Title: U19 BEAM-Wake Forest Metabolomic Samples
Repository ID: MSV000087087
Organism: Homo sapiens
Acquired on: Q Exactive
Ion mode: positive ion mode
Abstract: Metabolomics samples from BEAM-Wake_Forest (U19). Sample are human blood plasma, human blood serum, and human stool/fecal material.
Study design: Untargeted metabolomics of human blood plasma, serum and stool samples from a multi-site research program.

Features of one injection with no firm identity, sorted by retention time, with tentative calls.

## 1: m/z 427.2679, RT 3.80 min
VERY STRONG (above 50% of base peak)	59.050 [C3H7O+], 427.267 [precursor]
STRONG (15-50%)	95.049 [C6H7O+], 99.044 [C5H7O2+], 107.086 [C8H11+], 109.065 [C7H9O+], 109.101 [C8H13+], 123.081 [C8H11O+], 125.096 [C8H13O+]
MEDIUM (4-15%)	69.070 [C5H9+], 71.049 [C4H7O+], 81.070 [C6H9+], 83.049 [C5H7O+], 85.065 [C5H9O+], 89.060 [C4H9O2+], 93.070 [C7H9+], 95.086 [C7H11+], 97.065 [C6H9O+], 99.080 [C6H11O+], 101.060 [C5H9O2+], 111.081 [C7H11O+], 121.101 [C9H13+], 127.076 [C7H11O2+], 127.112 [C8H15O+], 133.102 [C10H13+], 137.060 [C8H9O2+], 139.112 [C9H15O+], 143.107 [C8H15O2+], 147.117 [C11H15+], 149.096 [C10H13O+], 151.112 [C10H15O+], 155.107 [C9H15O2+], 163.112 [C11H15O+], 165.091 [C10H13O2+], 183.102 [C10H15O3+], 211.134 [C12H19O3+]
Interpretation: Best ion formula, uncertain: C21H40NaO7+. Another ion of the same compound would help confirm this. Confidence 0.60.

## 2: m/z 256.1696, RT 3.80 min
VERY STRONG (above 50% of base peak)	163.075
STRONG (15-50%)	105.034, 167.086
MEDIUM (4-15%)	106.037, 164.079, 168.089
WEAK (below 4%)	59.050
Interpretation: Composition C17H22NO+; not identified further. A better scan would help confirm this. Some main peaks are unassigned, so the spectrum may be mixed.

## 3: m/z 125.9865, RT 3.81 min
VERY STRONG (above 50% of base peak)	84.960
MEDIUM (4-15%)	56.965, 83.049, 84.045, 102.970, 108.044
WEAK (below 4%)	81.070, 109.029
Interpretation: Reads as calcium adduct ion (CaC3H4NO2+). Confidence 0.65.
